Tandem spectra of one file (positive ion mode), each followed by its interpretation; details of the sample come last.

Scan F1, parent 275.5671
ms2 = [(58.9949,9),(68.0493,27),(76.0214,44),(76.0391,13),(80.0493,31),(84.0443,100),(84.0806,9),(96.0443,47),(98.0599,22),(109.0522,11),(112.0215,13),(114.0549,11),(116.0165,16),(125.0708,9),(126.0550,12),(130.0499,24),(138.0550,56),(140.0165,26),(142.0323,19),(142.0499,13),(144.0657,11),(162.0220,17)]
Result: Small ions: 68.0493 C4H6N+. Formula: undetermined. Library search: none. Eluted at 1.1 min.

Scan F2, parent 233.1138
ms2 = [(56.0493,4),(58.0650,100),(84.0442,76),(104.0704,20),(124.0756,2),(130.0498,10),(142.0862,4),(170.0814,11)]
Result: [M+H]+ of C9H16N2O5, probably gamma-Glutamyl-2-aminobutyric acid, CCC(NC(=O)CCC(N)C(=O)O)C(=O)O. Class: Carboxylic acids and derivatives. Eluted at 1.1 min.
Fragment ions: 170.0814 C8H12NO3+ (loss of CH5NO2) | 142.0862 C7H12NO2+ (loss of C2H5NO3) | 130.0498 C5H8NO3+ (loss of C4H9NO2) | 104.0704 C4H10NO2+ (loss of C5H7NO3) | 84.0442 C4H6NO+ (loss of C5H11NO4) | 58.0650 C3H8N+ (loss of C6H9NO5)
Possible structures for C9H16N2O5 [M+H]+ (probability): gamma-Glutamyl-2-aminobutyric acid, CCC(NC(=O)CCC(N)C(=O)O)C(=O)O 0.83 | none of these 0.17

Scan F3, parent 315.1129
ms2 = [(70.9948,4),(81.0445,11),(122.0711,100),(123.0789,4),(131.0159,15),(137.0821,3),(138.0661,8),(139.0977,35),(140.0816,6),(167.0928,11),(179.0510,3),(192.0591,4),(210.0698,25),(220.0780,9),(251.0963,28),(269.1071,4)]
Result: Tentative composition C12H19N4O4S+. Eluted at 1.1 min.
Fragment ions: 269.1071 C11H17N4O2S+ (loss of CH2O2) | 251.0963 C11H15N4OS+ (loss of CH2O2 + H2O) | 210.0698 C9H12N3OS+ (loss of C3H7NO3) | 192.0591 C9H10N3S+ (loss of C3H9NO4) | 167.0928 C7H11N4O+ (loss of C5H8O3S) | 140.0816 C6H10N3O+ (loss of C6H9NO3S) | 139.0977 C6H11N4+ (loss of C6H8O4S) | 138.0661 C6H8N3O+ (loss of C6H11NO3S) | 131.0159 C5H7O2S+ (loss of C7H12N4O2) | 122.0711 C6H8N3+ (loss of C6H11NO4S) | 81.0445 C4H5N2+
Possible structures for C12H18N4O4S [M+H]+ (probability): CC(=C(CCO)S(=O)O)N(C=O)Cc1cnc(C)nc1N 0.12 | none of these 0.88

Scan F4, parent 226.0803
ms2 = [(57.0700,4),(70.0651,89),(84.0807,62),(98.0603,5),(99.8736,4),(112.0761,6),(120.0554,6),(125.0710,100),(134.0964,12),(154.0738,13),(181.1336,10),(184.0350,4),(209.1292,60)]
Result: Small ions: 125.0710 C6H9N2O+, 120.0554 C6H6N3+, 98.0603 C5H8NO+, 84.0807 C5H10N+, 70.0651 C4H8N+. Possible markers: 84.0807 (lysine or pipecolate immonium), 70.0651 (proline immonium). Ranked ion formulas (unconfirmed): C7H13N3NaO4+, score 0.08. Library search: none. Eluted at 1.1 min.

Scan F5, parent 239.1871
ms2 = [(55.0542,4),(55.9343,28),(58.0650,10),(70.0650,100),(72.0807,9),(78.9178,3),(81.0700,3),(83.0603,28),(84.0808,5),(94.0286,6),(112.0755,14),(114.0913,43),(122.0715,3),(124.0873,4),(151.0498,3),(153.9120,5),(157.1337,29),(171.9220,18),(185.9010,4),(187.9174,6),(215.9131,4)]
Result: Tentative composition C12H23N4O+. Eluted at 1.2 min.
Fragment ions: 157.1337 C8H17N2O+ (loss of C4H6N2) | 124.0873 C6H10N3+ (loss of C6H13NO) | 114.0913 C6H12NO+ (loss of C6H11N3) | 112.0755 C6H10NO+ (loss of C6H13N3) | 94.0286 C5H4NO+ (loss of C7H19N3) | 84.0808 C5H10N+ (loss of C7H13N3O) | 83.0603 C4H7N2+ (loss of C8H16N2O) | 72.0807 C4H10N+ (loss of C8H13N3O) | 70.0650 C4H8N+ (loss of C8H15N3O) | 58.0650 C3H8N+ (loss of C9H15N3O) | 55.0542 C4H7+ (loss of C8H16N4O)

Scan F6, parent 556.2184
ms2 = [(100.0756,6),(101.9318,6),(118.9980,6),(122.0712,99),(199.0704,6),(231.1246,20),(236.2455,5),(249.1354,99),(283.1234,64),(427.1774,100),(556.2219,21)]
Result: Likely formula C22H33N7O8S ([M+H]+, ion C22H34N7O8S+). Eluted at 1.2 min.
Fragment ions: 556.2219 precursor | 231.1246 C12H15N4O+ | 199.0704 C8H11N2O4+ | 122.0712 C6H8N3+ | 118.9980 C3H3O5+ | 100.0756 C5H10NO+
Possible structures for C22H33N7O8S [M+H]+ (probability): CC(=C(CCO)SCC(NC(=O)CCC(N)C(=O)O)C(=O)NCC(=O)O)N(C=O)Cc1cnc(C)nc1N (in silico) 0.13 | none of these 0.87

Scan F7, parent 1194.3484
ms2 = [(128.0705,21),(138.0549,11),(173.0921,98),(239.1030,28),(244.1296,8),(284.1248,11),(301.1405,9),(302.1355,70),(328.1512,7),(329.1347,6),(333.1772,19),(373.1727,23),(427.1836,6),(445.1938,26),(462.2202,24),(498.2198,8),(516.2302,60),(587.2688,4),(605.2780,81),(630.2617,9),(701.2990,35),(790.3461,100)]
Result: [M+H]+ of C41H65N9O28P2; a weak lead is CC(=O)NC1C(OP(=O)(O)OP(=O)(O)OCC2OC(n3ccc(=O)[nH]c3=O)C(O)C2O)OC(CO)C(O)C1OC(C)C(=O)NC(C)C(=O)NC(CCC(=O)NC(CCCC(N)C(=O)O)C(=O)NC(C)C(=O)NC(C)C(=O)O)C(=O)O or something close to it. Eluted at 1.2 min.
Fragment ions: 173.0921 C7H13N2O3+ | 138.0549 C7H8NO2+ | 128.0705 C6H10NO2+
Possible structures for C41H65N9O28P2 [M+H]+ (probability): CC(=O)NC1C(OP(=O)(O)OP(=O)(O)OCC2OC(n3ccc(=O)[nH]c3=O)C(O)C2O)OC(CO)C(O)C1OC(C)C(=O)NC(C)C(=O)NC(CCC(=O)NC(CCCC(N)C(=O)O)C(=O)NC(C)C(=O)NC(C)C(=O)O)C(=O)O 0.41 | CC(=O)NC1C(OP(=O)(O)OP(=O)(O)OCC2OC(n3ccc(=O)[nH]c3=O)C(O)C2O)OC(CO)C(O)C1OC(C)C(=O)NC(C)C(=O)NC(CCC(=O)O)C(=O)NC(CCCC(N)C(=O)O)C(=O)NC(C)C(=O)NC(C)C(=O)O 0.07 | CC(=O)NC1C(OP(=O)(O)OP(=O)(O)OCC2OC(n3ccc(=O)[nH]c3=O)C(O)C2O)OC(CO)C(O)C1OC(C)C(=O)NC(C)C(=O)NC(CCC(=O)NC(CCCC(N)C(=O)NC(C)C(=O)NC(C)C(=O)O)C(=O)O)C(=O)O 0.03 | none of these 0.49

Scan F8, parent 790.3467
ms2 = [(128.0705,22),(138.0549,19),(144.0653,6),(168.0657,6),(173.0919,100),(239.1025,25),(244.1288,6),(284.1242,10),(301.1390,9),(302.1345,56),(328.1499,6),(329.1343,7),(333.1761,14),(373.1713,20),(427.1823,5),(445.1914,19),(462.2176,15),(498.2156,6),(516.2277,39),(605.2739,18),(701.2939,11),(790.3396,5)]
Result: [M+H]+ of C32H51N7O16; a weak lead is CC(=O)NC1C2OCC(O2)C(O)C1OC(C)C(=O)NC(C)C(=O)NC(CCC(=O)NC(CCCC(N)C(=O)O)C(=O)NC(C)C(=O)NC(C)C(=O)O)C(=O)O or something close to it. Class: Carboxylic acids and derivatives. Eluted at 1.2 min.
Fragment ions: 790.3396 precursor | 333.1761 C13H25N4O6+ | 328.1499 C14H22N3O6+ | 302.1345 C12H20N3O6+ | 301.1390 C13H21N2O6+ | 244.1288 C10H18N3O4+ | 239.1025 C11H15N2O4+ | 173.0919 C7H13N2O3+ | 168.0657 C8H10NO3+ | 144.0653 C6H10NO3+ | 138.0549 C7H8NO2+ | 128.0705 C6H10NO2+
Possible structures (probability): CC(=O)NC1C2OCC(O2)C(O)C1OC(C)C(=O)NC(C)C(=O)NC(CCC(=O)NC(CCCC(N)C(=O)O)C(=O)NC(C)C(=O)NC(C)C(=O)O)C(=O)O as [M+H]+ 0.06 | CC(=O)NC1C(O)OC(CO)C(O)C1OC(C)C(=O)NC(C)C(=O)NC(CCC(=O)NC(CCCC(N)C(=O)O)C(=O)NC(C)C(=O)NC(C)C(=O)O)C(=O)O as [M+H-H2O]+ 0.04 | none of these 0.90

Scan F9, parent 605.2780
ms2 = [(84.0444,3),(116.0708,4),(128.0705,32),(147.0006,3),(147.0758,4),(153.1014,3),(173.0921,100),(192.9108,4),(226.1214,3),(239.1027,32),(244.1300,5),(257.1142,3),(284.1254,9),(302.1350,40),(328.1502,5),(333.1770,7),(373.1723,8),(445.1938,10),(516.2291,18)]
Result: [M+H]+ of C24H40N6O12; a weak lead is CC(O)C(=O)NC(C)C(=O)NC(CCC(=O)NC(CCCC(N)C(=O)O)C(=O)NC(C)C(=O)NC(C)C(=O)O)C(=O)O or something close to it. Class: Carboxylic acids and derivatives. Eluted at 1.2 min.
Fragment ions: 516.2291 C21H34N5O10+ (loss of C3H7NO2) | 373.1723 C15H25N4O7+ | 333.1770 C13H25N4O6+ | 328.1502 C14H22N3O6+ | 302.1350 C12H20N3O6+ | 239.1027 C11H15N2O4+ | 173.0921 C7H13N2O3+ | 147.0758 C5H11N2O3+ | 128.0705 C6H10NO2+ | 116.0708 C5H10NO2+
Possible structures for C24H40N6O12 [M+H]+ (probability): CC(O)C(=O)NC(C)C(=O)NC(CCC(=O)NC(CCCC(N)C(=O)O)C(=O)NC(C)C(=O)NC(C)C(=O)O)C(=O)O 0.39 | none of these 0.61

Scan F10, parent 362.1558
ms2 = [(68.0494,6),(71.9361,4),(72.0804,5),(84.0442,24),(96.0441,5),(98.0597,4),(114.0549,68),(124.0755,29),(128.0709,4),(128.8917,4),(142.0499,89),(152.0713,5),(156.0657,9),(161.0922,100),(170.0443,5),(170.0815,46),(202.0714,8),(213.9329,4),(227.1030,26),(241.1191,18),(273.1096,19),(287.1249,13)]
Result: Likely formula C14H23N3O8 ([M+H]+, ion C14H24N3O8+). A better scan would help confirm this. Eluted at 1.3 min.
Fragment ions: 273.1096 C14H15N3O3+• | 241.1191 C11H17N2O4+ (loss of C3H7NO4) | 227.1030 C10H15N2O4+ (loss of C4H9NO4) | 202.0714 C8H12NO5+ (loss of C6H12N2O3) | 170.0815 C8H12NO3+ (loss of C6H12N2O5) | 170.0443 C7H8NO4+ (loss of C7H16N2O4) | 161.0922 C6H13N2O3+ | 156.0657 C7H10NO3+ | 152.0713 C8H10NO2+ | 142.0499 C6H8NO3+ | 128.0709 C6H10NO2+ | 124.0755 C7H10NO+ | 114.0549 C5H8NO2+ | 96.0441 C5H6NO+ | 84.0442 C4H6NO+ | 72.0804 C4H10N+ | 68.0494 C4H6N+

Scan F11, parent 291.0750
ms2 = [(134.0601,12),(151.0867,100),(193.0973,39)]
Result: Neutral losses: H3PO4 to 193.0973. Small ions: 151.0867 C8H11N2O+. Formula: undetermined. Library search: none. Eluted at 1.3 min.

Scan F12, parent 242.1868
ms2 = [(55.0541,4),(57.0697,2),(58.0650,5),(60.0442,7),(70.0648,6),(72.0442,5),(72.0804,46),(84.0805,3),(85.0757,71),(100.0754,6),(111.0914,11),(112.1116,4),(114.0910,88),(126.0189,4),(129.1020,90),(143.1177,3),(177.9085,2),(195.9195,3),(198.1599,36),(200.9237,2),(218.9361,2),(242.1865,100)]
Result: Tentative composition C12H24N3O2+. A better scan would help confirm this. Eluted at 1.3 min.
Fragment ions: 242.1865 precursor | 198.1599 C10H20N3O+ (loss of C2H4O) | 129.1020 C6H13N2O+ (loss of C6H11NO) | 114.0910 C6H12NO+ (loss of C6H12N2O) | 111.0914 C6H11N2+ (loss of C6H13NO2) | 100.0754 C5H10NO+ (loss of C7H14N2O) | 85.0757 C4H9N2+ (loss of C8H15NO2) | 72.0804 C4H10N+ (loss of C8H14N2O2) | 72.0442 C3H6NO+ (loss of C9H18N2O) | 70.0648 C4H8N+ (loss of C8H16N2O2) | 60.0442 C2H6NO+ (loss of C10H18N2O) | 58.0650 C3H8N+ (loss of C9H16N2O2) | 55.0541 C4H7+ (loss of C8H17N3O2)

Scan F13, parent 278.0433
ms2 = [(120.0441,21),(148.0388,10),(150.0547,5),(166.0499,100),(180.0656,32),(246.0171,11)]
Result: Tentative composition C11H13KNO5+. This ion alone may not settle the call. Eluted at 1.3 min.
Fragment ions: 246.0171 C10H9KNO4+ (loss of CH4O) | 180.0656 C9H10NO3+ (loss of C2H3KO2) | 166.0499 C8H8NO3+ (loss of C3H5KO2) | 150.0547 C8H8NO2+ (loss of C3H5KO3) | 148.0388 C8H6NO2+ (loss of C3H7KO3) | 120.0441 C7H6NO+ (loss of C4H7KO4)

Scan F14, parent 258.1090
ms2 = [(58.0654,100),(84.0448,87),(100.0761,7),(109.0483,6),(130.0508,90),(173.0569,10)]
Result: Small ions: 100.0761 C5H10NO+, 84.0448 C4H6NO+, 58.0654 C3H8N+. Possible markers: 84.0448 (glutamate or glutamine fragment). Formula: undetermined. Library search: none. Eluted at 1.3 min.

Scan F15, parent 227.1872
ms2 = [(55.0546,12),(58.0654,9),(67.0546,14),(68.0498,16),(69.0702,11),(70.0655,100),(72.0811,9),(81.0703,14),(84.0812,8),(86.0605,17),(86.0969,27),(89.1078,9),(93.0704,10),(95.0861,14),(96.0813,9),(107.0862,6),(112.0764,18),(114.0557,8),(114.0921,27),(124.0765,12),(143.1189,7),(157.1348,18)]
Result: Tentative composition C11H23N4O+. This spectrum alone may not be enough to confirm it. Eluted at 1.4 min.
Fragment ions: 124.0765 C7H10NO+ (loss of C4H13N3) | 114.0921 C6H12NO+ (loss of C5H11N3) | 112.0764 C6H10NO+ (loss of C5H13N3) | 107.0862 C8H11+ (loss of C3H12N4O) | 96.0813 C6H10N+ (loss of C5H13N3O) | 95.0861 C7H11+ (loss of C4H12N4O) | 93.0704 C7H9+ (loss of C4H14N4O) | 89.1078 C4H13N2+ (loss of C7H10N2O) | 86.0969 C5H12N+ (loss of C6H11N3O) | 86.0605 C4H8NO+ (loss of C7H15N3) | 84.0812 C5H10N+ (loss of C6H13N3O) | 81.0703 C6H9+ (loss of C5H14N4O) | 72.0811 C4H10N+ (loss of C7H13N3O) | 70.0655 C4H8N+ (loss of C7H15N3O) | 69.0702 C5H9+ (loss of C6H14N4O) | 68.0498 C4H6N+ (loss of C7H17N3O) | 67.0546 C5H7+ (loss of C6H16N4O) | 58.0654 C3H8N+ (loss of C8H15N3O) | 55.0546 C4H7+ (loss of C7H16N4O)

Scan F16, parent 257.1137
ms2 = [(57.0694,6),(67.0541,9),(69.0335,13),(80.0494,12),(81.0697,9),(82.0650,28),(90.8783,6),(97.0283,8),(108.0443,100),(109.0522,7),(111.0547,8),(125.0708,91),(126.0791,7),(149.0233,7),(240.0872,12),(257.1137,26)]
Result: Tentatively 1-(beta-Ribofuranosyl)-1,4-dihydronicotinamide, NC(=O)C1=CN(C2OC(CO)C(O)C2O)C=CC1 (C11H16N2O5, [M+H]+). Eluted at 1.4 min.
Fragment ions: 257.1137 precursor | 240.0872 C11H14NO5+ (loss of NH3) | 149.0233 C8H5O3+ (loss of C3H12N2O2) | 125.0708 C6H9N2O+ (loss of C5H8O4) | 111.0547 C5H7N2O+ (loss of C6H10O4) | 108.0443 C6H6NO+ (loss of C5H11NO4) | 97.0283 C5H5O2+ (loss of C6H12N2O3) | 82.0650 C5H8N+ (loss of C6H9NO5) | 81.0697 C6H9+ (loss of C5H8N2O5) | 80.0494 C5H6N+ (loss of C6H11NO5) | 69.0335 C4H5O+ (loss of C7H12N2O4) | 67.0541 C5H7+ (loss of C6H10N2O5) | 57.0694 C4H9+
Possible structures for C11H16N2O5 [M+H]+ (probability): 1-(beta-Ribofuranosyl)-1,4-dihydronicotinamide, NC(=O)C1=CN(C2OC(CO)C(O)C2O)C=CC1 0.51 | none of these 0.49

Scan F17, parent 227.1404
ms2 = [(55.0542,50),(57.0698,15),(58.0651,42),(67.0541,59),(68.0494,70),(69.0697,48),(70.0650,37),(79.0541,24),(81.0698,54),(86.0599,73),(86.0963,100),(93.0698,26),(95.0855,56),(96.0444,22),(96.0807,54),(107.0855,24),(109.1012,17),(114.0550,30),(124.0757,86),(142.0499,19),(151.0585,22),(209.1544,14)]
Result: Likely formula C11H18N2O3 ([M+H]+, ion C11H19N2O3+). A better scan would help confirm this. Eluted at 1.4 min.
Fragment ions: 142.0499 C6H8NO3+ (loss of C5H11N) | 124.0757 C7H10NO+ (loss of C4H9NO2) | 114.0550 C5H8NO2+ (loss of C6H11NO) | 109.1012 C8H13+ (loss of C3H6N2O3) | 107.0855 C8H11+ (loss of C3H8N2O3) | 96.0807 C6H10N+ (loss of C5H9NO3) | 96.0444 C5H6NO+ (loss of C6H13NO2) | 95.0855 C7H11+ (loss of C4H8N2O3) | 93.0698 C7H9+ (loss of C4H10N2O3) | 86.0963 C5H12N+ (loss of C6H7NO3) | 86.0599 C4H8NO+ (loss of C7H11NO2) | 81.0698 C6H9+ (loss of C5H10N2O3) | 79.0541 C6H7+ (loss of C5H12N2O3) | 70.0650 C4H8N+ (loss of C7H11NO3) | 69.0697 C5H9+ (loss of C6H10N2O3) | 68.0494 C4H6N+ (loss of C7H13NO3) | 67.0541 C5H7+ (loss of C6H12N2O3) | 58.0651 C3H8N+ (loss of C8H11NO3) | 57.0698 C4H9+ (loss of C7H10N2O3) | 55.0542 C4H7+ (loss of C7H12N2O3)
Possible structures for C11H18N2O3 [M+H]+ (probability): CC(C)CC1NC(=O)C2C(O)CCN2C1=O 0.11 | none of these 0.89

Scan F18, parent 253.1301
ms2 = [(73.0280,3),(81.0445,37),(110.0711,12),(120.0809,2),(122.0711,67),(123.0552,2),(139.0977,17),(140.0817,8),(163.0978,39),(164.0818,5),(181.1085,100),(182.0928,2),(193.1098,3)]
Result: Likely formula C11H16N4O3 ([M+H]+, ion C11H17N4O3+). Eluted at 1.5 min.
Fragment ions: 181.1085 C8H13N4O+ (loss of C3H4O2) | 164.0818 C8H10N3O+ (loss of C3H7NO2) | 163.0978 C8H11N4+ (loss of C3H6O3) | 140.0817 C6H10N3O+ (loss of C5H7NO2) | 139.0977 C6H11N4+ (loss of C5H6O3) | 122.0711 C6H8N3+ (loss of C5H9NO3) | 110.0711 C5H8N3+ (loss of C6H9NO3) | 81.0445 C4H5N2+ (loss of C7H12N2O3)

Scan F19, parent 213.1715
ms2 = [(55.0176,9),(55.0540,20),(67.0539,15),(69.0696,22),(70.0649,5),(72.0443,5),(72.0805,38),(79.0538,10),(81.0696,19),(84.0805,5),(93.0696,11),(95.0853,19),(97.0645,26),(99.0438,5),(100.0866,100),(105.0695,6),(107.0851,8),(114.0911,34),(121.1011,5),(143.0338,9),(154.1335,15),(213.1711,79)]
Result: Tentative composition C10H21N4O+. This spectrum alone may not be enough to confirm it. Eluted at 1.6 min.
Fragment ions: 213.1711 precursor | 154.1335 C8H16N3+ (loss of C2H5NO) | 114.0911 C6H12NO+ (loss of C4H9N3) | 107.0851 C8H11+ (loss of C2H10N4O) | 105.0695 C8H9+ (loss of C2H12N4O) | 100.0866 C4H10N3+ (loss of C6H11NO) | 97.0645 C6H9O+ (loss of C4H12N4) | 95.0853 C7H11+ (loss of C3H10N4O) | 93.0696 C7H9+ (loss of C3H12N4O) | 84.0805 C5H10N+ (loss of C5H11N3O) | 81.0696 C6H9+ (loss of C4H12N4O) | 79.0538 C6H7+ (loss of C4H14N4O) | 72.0805 C4H10N+ (loss of C6H11N3O) | 72.0443 C3H6NO+ (loss of C7H15N3) | 70.0649 C4H8N+ (loss of C6H13N3O) | 69.0696 C5H9+ (loss of C5H12N4O) | 67.0539 C5H7+ (loss of C5H14N4O) | 55.0540 C4H7+ (loss of C6H14N4O) | 55.0176 C3H3O+ (loss of C7H18N4)
Possible structures for C10H20N4O [M+H]+ (probability): CC(C)=CC(=O)NCCCCNC(=N)N (in silico) 0.08 | CC=C(C)C(=O)NCCCCNC(=N)N (in silico) 0.06 | none of these 0.86

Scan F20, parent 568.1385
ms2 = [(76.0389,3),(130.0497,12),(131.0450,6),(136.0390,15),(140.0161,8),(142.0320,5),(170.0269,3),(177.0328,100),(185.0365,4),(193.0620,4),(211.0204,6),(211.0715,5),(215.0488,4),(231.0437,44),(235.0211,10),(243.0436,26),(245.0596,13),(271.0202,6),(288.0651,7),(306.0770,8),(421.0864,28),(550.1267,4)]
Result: Tentative composition C19H30N5O11S2+. This ion alone may not settle the call. Eluted at 1.6 min.
Fragment ions: 211.0715 C9H11N2O4+ | 142.0320 C6H8NOS+ | 140.0161 C6H6NOS+ | 136.0390 C7H6NO2+ | 131.0450 C4H7N2O3+ | 130.0497 C5H8NO3+

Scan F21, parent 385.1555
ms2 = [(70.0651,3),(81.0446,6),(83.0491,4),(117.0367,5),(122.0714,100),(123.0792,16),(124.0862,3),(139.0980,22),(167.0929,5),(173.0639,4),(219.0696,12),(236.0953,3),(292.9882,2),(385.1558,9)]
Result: Small ions: 167.0929 C7H11N4O+, 139.0980 C6H11N4+, 122.0714 C6H8N3+, 81.0446 C4H5N2+. Formula: undetermined. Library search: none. Eluted at 1.6 min.

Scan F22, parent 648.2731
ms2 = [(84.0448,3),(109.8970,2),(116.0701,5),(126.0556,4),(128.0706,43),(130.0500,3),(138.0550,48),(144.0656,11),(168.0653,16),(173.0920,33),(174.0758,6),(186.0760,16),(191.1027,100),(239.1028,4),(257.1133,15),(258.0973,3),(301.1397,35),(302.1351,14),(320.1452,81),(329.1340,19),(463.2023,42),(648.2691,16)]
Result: Likely formula C26H41N5O14 ([M+H]+, ion C26H42N5O14+). Eluted at 1.6 min.
Fragment ions: 648.2691 precursor | 329.1340 C14H21N2O7+ | 320.1452 C12H22N3O7+ | 302.1351 C12H20N3O6+ | 301.1397 C13H21N2O6+ | 257.1133 C11H17N2O5+ | 239.1028 C11H15N2O4+ | 191.1027 C7H15N2O4+ | 186.0760 C8H12NO4+ | 174.0758 C7H12NO4+ | 173.0920 C7H13N2O3+ | 168.0653 C8H10NO3+ | 144.0656 C6H10NO3+ | 138.0550 C7H8NO2+ | 128.0706 C6H10NO2+ | 126.0556 C6H8NO2+ | 116.0701 C5H10NO2+
Possible structures (probability): CC(=O)NC1C2OCC(O2)C(O)C1OC(C)C(=O)NC(C)C(=O)NC(CCC(=O)NC(CCCC(N)C(=O)O)C(=O)O)C(=O)O as [M+H]+ 0.21 | CC(=O)NC1C(O)OC(CO)C(O)C1OC(C)C(=O)NC(C)C(=O)NC(CCC(=O)NC(CCCC(N)C(=O)O)C(=O)O)C(=O)O as [M+H-H2O]+ 0.13 | none of these 0.66

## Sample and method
Species: Escherichia coli
MS platform: Orbitrap ID-X
Study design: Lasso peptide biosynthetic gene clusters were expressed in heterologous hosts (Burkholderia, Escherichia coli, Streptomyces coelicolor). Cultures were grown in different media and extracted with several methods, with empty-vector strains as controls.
Method: Orbitrap ID-X LC-MS/MS
Medium: M9
Extract: methanol pellet extraction
Data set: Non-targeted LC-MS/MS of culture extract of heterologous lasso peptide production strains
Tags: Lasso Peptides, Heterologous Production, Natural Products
